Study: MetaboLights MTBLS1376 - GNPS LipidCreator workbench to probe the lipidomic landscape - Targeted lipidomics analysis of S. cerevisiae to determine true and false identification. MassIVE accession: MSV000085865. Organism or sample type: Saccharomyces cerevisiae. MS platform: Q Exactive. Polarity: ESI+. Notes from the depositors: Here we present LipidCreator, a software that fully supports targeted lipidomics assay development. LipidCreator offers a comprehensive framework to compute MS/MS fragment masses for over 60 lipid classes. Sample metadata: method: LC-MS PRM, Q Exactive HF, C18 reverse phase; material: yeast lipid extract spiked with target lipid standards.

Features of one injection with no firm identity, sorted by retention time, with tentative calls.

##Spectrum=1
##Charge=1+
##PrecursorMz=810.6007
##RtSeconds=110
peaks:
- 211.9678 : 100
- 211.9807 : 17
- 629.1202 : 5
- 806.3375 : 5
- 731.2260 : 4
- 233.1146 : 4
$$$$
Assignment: Best ion formula, uncertain: C46H85NO8P+. Some main peaks are unassigned, so the spectrum may be mixed.

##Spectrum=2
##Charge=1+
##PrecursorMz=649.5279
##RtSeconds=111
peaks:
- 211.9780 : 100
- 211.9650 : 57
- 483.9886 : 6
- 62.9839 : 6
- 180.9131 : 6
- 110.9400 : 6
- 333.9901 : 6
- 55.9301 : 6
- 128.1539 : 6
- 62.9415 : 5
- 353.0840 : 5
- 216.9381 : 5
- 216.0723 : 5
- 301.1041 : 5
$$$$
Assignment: Likely inorganic or metal-containing ion.

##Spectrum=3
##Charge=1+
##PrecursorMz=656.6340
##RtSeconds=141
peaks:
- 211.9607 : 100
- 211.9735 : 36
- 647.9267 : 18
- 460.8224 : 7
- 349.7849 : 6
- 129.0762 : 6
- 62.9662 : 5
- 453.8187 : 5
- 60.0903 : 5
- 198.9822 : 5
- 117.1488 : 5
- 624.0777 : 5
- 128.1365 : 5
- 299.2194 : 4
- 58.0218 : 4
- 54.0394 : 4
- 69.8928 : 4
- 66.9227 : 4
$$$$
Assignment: Likely inorganic or metal-containing ion.

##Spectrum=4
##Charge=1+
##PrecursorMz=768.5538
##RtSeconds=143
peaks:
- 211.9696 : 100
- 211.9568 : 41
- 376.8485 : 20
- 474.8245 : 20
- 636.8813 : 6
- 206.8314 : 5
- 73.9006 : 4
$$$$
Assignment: Best ion formula, uncertain: C43H79NO8P+. This scan alone may not settle the call.

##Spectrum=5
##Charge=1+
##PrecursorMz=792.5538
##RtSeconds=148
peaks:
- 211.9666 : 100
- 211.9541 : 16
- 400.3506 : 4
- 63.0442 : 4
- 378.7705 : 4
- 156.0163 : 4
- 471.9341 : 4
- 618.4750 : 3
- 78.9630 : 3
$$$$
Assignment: Best ion formula, uncertain: C45H79NO8P+. Some main peaks are unassigned, so the spectrum may be mixed.

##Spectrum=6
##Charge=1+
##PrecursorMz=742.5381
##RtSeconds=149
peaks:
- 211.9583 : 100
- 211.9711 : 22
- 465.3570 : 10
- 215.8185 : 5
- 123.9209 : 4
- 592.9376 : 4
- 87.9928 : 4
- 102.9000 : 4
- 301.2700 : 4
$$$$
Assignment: Best ion formula, uncertain: C41H77NO8P+.

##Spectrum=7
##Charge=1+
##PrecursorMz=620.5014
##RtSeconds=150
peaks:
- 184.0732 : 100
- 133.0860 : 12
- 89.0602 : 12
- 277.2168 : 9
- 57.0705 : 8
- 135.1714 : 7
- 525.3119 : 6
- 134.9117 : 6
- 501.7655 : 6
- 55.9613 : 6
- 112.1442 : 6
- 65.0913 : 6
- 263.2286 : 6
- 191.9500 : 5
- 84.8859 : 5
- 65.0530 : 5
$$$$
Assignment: A weak lead: LPC O-26:1, C34H70NO6P, [M+H]+. This spectrum alone may not be enough to confirm it.
Assigned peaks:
277.2168 C18H29O2+
57.0705 C4H9+

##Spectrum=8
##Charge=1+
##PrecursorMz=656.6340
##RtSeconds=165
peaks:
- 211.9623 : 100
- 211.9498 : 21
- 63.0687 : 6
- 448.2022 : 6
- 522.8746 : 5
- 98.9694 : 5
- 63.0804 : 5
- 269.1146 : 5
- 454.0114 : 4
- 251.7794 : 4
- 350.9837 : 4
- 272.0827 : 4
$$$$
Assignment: Likely inorganic or metal-containing ion.

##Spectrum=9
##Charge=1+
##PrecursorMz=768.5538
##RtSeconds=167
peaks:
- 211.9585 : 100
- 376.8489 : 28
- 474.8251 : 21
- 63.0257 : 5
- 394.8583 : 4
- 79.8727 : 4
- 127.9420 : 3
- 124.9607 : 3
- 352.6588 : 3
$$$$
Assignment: Best ion formula, uncertain: C43H79NO8P+. This scan alone may not settle the call.
Assigned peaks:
211.9585 C3H3NO8P+

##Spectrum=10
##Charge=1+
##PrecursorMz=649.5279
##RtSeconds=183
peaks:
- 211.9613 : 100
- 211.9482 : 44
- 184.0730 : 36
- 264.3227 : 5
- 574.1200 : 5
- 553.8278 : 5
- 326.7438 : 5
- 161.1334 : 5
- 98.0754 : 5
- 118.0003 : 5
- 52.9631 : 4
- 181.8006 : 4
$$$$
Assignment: Best ion formula, uncertain: C35H74N2O6P+.

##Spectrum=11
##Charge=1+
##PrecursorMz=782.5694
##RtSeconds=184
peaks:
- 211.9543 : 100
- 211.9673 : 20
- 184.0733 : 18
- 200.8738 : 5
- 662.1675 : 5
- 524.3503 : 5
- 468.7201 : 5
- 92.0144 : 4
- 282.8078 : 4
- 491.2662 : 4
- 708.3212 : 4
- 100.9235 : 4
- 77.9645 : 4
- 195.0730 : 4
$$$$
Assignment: Best ion formula, uncertain: C44H81NO8P+. Some main peaks are unassigned, so the spectrum may be mixed.

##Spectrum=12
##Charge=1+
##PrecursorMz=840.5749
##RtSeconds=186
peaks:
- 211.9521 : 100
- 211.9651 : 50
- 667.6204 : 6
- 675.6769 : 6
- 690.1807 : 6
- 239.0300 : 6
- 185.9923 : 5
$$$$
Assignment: Best ion formula, uncertain: C46H83NO10P+. Some main peaks are unassigned, so the spectrum may be mixed.

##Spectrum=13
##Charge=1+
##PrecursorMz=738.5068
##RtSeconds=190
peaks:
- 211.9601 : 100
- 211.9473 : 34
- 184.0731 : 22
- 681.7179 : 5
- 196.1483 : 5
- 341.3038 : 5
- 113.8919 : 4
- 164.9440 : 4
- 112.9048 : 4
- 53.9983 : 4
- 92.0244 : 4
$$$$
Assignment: Best ion formula, uncertain: C41H73NO8P+.
Assigned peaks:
211.9601 C3H3NO8P+
53.9983 C2NO+

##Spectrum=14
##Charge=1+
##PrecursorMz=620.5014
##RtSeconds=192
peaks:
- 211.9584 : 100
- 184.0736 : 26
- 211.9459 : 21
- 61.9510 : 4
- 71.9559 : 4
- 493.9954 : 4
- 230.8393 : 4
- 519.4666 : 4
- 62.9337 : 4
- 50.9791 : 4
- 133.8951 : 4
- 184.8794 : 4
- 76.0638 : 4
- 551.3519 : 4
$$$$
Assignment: Best ion formula, uncertain: C34H71NO6P+. This scan alone may not settle the call. Some main peaks are unassigned, so the spectrum may be mixed.

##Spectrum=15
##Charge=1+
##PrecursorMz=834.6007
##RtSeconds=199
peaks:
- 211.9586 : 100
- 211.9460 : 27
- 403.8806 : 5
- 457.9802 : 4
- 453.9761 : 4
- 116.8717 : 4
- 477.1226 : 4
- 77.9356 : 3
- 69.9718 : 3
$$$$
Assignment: Best ion formula, uncertain: C48H85NO8P+.
Assigned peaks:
211.9586 C3H3NO8P+
